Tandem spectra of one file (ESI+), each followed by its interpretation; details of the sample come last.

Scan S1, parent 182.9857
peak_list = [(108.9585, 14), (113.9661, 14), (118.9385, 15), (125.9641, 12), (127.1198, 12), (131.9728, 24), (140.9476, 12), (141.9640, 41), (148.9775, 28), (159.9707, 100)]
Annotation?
Ion formula probably C9H4NaOS+. This scan alone may not settle the call. Much of the strong signal is not assigned to this ion. RT 675 s.

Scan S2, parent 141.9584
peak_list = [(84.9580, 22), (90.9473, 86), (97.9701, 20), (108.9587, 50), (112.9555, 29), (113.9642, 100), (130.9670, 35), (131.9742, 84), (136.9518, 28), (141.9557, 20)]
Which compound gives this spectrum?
Likely inorganic or metal-containing ion. Estimated probability 0.80. RT 610 s.

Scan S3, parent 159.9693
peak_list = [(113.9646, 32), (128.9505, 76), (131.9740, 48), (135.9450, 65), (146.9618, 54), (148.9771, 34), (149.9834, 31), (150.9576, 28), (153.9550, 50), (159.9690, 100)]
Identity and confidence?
Likely inorganic or metal-containing ion. Estimated probability 0.80. RT 613 s.

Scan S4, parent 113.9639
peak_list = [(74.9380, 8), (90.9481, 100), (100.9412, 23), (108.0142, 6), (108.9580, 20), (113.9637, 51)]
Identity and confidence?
Reads as iron adduct ion (FeC2H4NO+). Estimated probability 0.96. RT 637 s.

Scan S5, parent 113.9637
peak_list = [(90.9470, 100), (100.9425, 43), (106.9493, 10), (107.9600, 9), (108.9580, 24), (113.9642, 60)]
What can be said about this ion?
Reads as iron adduct ion (FeC2H4NO+). Estimated probability 0.96. RT 639 s.

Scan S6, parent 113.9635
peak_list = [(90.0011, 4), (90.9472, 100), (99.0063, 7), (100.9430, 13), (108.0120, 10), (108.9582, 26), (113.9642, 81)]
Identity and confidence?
Likely inorganic or metal-containing ion. Estimated probability 0.80. RT 607 s.

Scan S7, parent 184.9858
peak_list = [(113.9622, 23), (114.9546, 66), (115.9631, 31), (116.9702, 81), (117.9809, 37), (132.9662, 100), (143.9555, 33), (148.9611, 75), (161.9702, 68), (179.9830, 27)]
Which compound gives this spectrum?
Likely inorganic or metal-containing ion. Estimated probability 0.80. RT 604 s.

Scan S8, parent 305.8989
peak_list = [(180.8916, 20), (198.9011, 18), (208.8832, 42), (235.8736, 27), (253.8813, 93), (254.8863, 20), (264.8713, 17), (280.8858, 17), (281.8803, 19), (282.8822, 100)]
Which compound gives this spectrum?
Likely inorganic or metal-containing ion. Estimated probability 0.80. RT 614 s.

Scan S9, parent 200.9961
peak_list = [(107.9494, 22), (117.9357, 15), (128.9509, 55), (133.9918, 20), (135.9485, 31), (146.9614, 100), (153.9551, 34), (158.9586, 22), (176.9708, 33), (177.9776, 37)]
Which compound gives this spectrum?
Likely inorganic or metal-containing ion. Estimated probability 0.80. RT 618 s.

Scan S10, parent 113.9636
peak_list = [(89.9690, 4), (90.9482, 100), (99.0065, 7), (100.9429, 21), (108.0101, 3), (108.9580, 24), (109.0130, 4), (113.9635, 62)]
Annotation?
Likely inorganic or metal-containing ion. Estimated probability 0.80. RT 604 s.

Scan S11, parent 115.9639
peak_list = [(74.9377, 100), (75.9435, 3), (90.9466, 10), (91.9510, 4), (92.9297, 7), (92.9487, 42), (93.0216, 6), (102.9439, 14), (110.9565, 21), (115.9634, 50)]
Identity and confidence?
Likely inorganic or metal-containing ion. Estimated probability 0.80. RT 604 s.

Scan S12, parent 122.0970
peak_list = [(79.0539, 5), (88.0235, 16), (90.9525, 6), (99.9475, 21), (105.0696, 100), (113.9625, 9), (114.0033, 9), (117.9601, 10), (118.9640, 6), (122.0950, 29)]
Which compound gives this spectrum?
Ion formula C8H12N+; adduct and structure open. Class: Benzene and substituted derivatives. This scan alone may not settle the call. Estimated probability 0.96. RT 624 s.
Peak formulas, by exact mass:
m/z 122.0950 C8H12N+ (precursor)
m/z 105.0696 C8H9+ loss of NH3
m/z 79.0539 C6H7+ loss of C2H5N

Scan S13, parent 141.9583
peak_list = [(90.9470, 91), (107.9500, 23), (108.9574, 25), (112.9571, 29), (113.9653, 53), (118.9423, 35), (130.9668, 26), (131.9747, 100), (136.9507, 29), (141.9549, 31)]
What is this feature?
Likely inorganic or metal-containing ion. Estimated probability 0.80. RT 609 s.

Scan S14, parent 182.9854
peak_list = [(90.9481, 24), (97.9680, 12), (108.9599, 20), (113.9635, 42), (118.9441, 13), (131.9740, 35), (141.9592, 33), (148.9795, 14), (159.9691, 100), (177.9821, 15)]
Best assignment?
Likely inorganic or metal-containing ion. Estimated probability 0.80. RT 641 s.

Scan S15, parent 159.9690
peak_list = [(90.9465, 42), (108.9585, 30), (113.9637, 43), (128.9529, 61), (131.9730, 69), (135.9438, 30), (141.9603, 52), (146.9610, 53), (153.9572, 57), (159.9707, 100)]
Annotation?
Likely inorganic or metal-containing ion. This scan alone may not settle the call. Estimated probability 0.78. RT 614 s.

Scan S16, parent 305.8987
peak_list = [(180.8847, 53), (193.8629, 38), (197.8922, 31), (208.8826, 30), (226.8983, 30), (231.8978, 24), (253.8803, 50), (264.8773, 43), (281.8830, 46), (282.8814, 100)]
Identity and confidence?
Likely inorganic or metal-containing ion. This scan alone may not settle the call. Estimated probability 0.78. RT 613 s.

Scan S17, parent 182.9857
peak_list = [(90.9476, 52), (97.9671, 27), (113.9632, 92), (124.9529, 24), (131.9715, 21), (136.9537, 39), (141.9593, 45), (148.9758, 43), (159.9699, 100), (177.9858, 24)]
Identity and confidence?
Likely inorganic or metal-containing ion. Estimated probability 0.80. RT 643 s.

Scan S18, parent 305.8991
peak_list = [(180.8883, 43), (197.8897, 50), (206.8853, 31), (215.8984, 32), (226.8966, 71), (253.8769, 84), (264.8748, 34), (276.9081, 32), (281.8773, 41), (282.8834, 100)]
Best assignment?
Likely inorganic or metal-containing ion. This scan alone may not settle the call. Estimated probability 0.78. RT 612 s.

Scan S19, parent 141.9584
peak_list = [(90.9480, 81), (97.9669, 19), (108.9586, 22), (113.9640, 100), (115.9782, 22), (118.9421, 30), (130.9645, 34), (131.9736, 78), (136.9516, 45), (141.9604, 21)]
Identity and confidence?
Likely inorganic or metal-containing ion. Estimated probability 0.80. RT 611 s.

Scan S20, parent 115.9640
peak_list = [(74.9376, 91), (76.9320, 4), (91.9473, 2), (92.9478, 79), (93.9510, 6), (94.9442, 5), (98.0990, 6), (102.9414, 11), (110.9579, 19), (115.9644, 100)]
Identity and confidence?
Likely inorganic or metal-containing ion. Estimated probability 0.80. RT 602 s.

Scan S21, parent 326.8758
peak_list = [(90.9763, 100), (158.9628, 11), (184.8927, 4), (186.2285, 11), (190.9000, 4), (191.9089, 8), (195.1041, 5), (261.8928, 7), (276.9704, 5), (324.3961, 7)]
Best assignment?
Reads as salt cluster ion (C2H6O6Cl2Na4K+). Estimated probability 0.97. RT 598 s.

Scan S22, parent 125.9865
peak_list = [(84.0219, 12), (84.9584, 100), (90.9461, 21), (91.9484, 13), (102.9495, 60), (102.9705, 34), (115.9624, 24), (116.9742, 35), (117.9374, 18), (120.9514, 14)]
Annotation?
Likely inorganic or metal-containing ion. Estimated probability 0.80. RT 617 s.

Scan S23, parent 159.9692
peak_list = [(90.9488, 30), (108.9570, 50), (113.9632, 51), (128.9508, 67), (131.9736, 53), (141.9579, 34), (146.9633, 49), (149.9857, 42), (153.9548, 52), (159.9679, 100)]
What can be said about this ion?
Likely inorganic or metal-containing ion. This scan alone may not settle the call. Estimated probability 0.78. RT 612 s.

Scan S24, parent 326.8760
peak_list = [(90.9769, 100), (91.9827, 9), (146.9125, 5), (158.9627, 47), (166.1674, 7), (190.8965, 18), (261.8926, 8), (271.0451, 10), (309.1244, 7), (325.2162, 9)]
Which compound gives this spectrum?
Reads as salt cluster ion (C2H6O6Cl2Na4K+). Estimated probability 0.97. RT 597 s.

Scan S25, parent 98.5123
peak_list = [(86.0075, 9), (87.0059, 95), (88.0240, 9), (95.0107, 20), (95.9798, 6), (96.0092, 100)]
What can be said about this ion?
Unknown. RT 636 s.

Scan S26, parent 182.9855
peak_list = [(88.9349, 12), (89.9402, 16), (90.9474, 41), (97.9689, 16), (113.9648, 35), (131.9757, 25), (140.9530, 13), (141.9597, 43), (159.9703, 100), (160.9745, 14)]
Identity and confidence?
Likely inorganic or metal-containing ion. Estimated probability 0.80. RT 642 s.

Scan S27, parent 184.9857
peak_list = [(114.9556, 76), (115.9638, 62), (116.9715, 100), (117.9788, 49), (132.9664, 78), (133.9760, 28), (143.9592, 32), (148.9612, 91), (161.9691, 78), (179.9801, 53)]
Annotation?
Likely inorganic or metal-containing ion. Estimated probability 0.80. RT 603 s.

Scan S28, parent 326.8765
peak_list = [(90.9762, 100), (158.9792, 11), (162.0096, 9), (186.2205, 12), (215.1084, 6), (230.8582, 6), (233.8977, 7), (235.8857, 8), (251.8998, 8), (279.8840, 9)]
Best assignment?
Reads as salt cluster ion (C2H6O6Cl2Na4K+). This scan alone may not settle the call. Estimated probability 0.92. RT 595 s.

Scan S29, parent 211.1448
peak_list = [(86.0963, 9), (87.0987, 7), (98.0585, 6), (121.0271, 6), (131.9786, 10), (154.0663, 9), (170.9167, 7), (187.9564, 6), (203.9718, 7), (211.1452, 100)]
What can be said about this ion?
Ion formula C11H19N2O2+; adduct and structure open. This scan alone may not settle the call. RT 620 s.

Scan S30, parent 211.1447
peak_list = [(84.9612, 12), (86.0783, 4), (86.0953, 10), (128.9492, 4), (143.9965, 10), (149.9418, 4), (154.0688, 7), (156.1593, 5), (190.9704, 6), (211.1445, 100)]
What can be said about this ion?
Ion formula C11H19N2O2+; adduct and structure open. This scan alone may not settle the call. RT 622 s.

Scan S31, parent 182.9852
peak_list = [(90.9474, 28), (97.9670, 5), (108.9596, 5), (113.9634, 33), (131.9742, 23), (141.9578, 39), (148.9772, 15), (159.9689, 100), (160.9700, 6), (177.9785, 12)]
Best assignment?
Likely inorganic or metal-containing ion. Estimated probability 0.80. RT 610 s.

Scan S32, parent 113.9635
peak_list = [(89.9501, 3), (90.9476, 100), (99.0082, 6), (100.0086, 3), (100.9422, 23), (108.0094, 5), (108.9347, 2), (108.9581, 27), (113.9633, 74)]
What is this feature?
Likely inorganic or metal-containing ion. Estimated probability 0.80. RT 606 s.

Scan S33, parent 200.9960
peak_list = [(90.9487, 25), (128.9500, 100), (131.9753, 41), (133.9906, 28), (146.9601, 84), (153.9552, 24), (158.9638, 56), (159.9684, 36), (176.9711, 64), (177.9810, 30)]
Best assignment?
Likely inorganic or metal-containing ion. Estimated probability 0.80. RT 617 s.

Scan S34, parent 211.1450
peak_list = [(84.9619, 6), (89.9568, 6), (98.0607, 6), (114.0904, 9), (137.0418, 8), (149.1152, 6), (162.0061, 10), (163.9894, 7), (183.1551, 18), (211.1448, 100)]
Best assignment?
Ion formula C11H19N2O2+; adduct and structure open. This scan alone may not settle the call. RT 619 s.

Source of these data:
Organism listed for the study: Escherichia coli
MS platform: maXis 4G
Preparation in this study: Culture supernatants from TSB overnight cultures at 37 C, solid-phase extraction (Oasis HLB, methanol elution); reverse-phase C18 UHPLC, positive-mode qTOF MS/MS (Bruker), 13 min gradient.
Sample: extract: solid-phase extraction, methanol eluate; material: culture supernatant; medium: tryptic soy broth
Study: AMG Bloom Attack
Keywords: bacteria, cultures, bloom
